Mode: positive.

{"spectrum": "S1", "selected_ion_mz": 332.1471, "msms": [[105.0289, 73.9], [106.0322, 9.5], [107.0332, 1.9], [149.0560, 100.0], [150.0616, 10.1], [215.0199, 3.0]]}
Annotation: Composition C18H22NO5+; not identified further. This scan alone may not settle the call. Much of the strong signal is not assigned to this ion. Retention 4 s.

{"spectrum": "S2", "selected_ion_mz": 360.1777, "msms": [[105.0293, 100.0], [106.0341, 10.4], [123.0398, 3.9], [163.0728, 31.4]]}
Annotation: Best ion formula, uncertain: C20H26NO5+. This scan alone may not settle the call. Much of the strong signal is not assigned to this ion. Retention 6 s.

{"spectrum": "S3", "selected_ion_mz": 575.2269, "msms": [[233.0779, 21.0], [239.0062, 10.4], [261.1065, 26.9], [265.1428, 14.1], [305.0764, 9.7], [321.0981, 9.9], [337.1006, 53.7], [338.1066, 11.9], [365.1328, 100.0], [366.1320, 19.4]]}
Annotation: Best ion formula, uncertain: C31H36NaO9+. This scan alone may not settle the call. Retention 73 s.

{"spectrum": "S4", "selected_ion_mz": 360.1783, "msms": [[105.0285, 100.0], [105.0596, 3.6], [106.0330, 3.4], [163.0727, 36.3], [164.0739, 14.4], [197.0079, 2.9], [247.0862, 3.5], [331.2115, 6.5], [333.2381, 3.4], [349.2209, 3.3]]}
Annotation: Composition C20H26NO5+; not identified further. This scan alone may not settle the call. Much of the strong signal is not assigned to this ion. Retention 106 s.

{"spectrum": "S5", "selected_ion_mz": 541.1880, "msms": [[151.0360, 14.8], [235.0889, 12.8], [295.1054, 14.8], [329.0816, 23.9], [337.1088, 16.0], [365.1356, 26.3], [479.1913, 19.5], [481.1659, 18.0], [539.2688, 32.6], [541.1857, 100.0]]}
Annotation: Losses from the precursor: C2H4O2 to 481.1659. Retention 207 s.

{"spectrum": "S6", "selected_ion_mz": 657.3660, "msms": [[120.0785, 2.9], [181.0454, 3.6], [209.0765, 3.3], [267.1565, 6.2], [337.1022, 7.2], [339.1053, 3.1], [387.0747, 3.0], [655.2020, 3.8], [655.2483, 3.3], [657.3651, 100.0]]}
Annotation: Best ion formula, uncertain: C28H58NaO15+. Another ion of the same compound would help confirm this. Retention 217 s.

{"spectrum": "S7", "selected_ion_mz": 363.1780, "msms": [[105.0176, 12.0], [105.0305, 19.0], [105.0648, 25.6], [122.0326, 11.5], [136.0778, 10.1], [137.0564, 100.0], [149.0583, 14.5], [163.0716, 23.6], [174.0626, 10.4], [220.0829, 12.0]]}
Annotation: Fragments with one fitting formula: 105.0648 C3H9N2O2+, 105.0176 C3H5O4+. Retention 225 s.

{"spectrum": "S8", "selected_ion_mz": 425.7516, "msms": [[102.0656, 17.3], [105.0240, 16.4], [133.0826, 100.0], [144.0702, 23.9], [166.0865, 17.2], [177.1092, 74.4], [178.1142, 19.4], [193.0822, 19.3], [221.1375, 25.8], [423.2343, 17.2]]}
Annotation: Fragments with one fitting formula: 166.0865 C9H12NO2+, 102.0656 C3H8N3O+. Retention 231 s.

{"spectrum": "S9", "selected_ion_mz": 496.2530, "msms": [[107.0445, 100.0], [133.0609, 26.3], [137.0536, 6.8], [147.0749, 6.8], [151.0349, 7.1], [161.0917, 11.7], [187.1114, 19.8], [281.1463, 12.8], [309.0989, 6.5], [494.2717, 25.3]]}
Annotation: Likely formula C25H34O9 ([M+NH4]+, ion C25H38NO9+). Much of the strong signal is not assigned to this ion. Retention 238 s.

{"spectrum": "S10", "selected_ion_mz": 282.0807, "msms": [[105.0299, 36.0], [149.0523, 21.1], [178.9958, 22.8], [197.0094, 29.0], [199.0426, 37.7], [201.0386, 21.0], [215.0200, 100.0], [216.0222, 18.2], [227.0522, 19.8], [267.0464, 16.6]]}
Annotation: No confident match or formula. Retention 241 s.

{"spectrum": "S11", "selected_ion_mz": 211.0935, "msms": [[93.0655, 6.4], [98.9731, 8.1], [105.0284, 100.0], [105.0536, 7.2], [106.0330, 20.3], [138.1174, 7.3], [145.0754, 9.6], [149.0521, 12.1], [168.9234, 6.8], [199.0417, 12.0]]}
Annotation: Fragments with one fitting formula: 145.0754 C9H9N2+, 105.0536 C4H9O3+. Retention 265 s.

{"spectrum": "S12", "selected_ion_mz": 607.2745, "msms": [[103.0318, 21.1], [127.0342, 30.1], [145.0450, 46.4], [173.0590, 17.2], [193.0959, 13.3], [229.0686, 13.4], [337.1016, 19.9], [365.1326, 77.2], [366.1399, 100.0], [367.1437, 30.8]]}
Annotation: Best ion formula, uncertain: C31H43O12+. Another ion of the same compound would help confirm this. Much of the strong signal is not assigned to this ion. Retention 281 s.

{"spectrum": "S13", "selected_ion_mz": 567.2150, "msms": [[149.0575, 22.6, "C7H10NaO2+"], [163.0753, 7.0, "C10H11O2+"], [261.1078, 100.0, "C13H18NaO4+"], [262.1099, 8.0], [274.0450, 3.7], [311.0540, 10.0, "C17H11O6+"], [327.0724, 5.5], [327.1356, 4.0, "C21H20NaO2+"], [329.0129, 5.2], [565.3607, 3.9]]}
Annotation: Best ion formula, uncertain: C29H36NaO10+. This scan alone may not settle the call. Confidence 0.67. Retention 293 s.

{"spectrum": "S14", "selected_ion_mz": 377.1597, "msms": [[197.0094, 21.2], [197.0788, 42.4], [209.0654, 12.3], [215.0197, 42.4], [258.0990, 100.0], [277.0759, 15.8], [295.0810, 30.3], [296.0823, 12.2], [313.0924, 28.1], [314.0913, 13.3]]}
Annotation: Formula candidates: C21H21N4O3+ (72% of fragment height). Retention 294 s.

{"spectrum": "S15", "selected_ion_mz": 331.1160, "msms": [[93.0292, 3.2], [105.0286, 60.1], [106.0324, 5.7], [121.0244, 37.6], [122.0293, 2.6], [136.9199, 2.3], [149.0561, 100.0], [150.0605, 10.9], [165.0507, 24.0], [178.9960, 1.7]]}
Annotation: Composition C18H19O6+; not identified further. This scan alone may not settle the call. Much of the strong signal is not assigned to this ion. Retention 337 s.

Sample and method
Sample origin: Homo sapiens
Acquired on: maXis
Study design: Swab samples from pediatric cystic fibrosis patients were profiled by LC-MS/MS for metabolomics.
Method: maXis LC-MS/MS
Clinical group: pediatric cystic fibrosis
Data set: Pediatric CF samples
MassIVE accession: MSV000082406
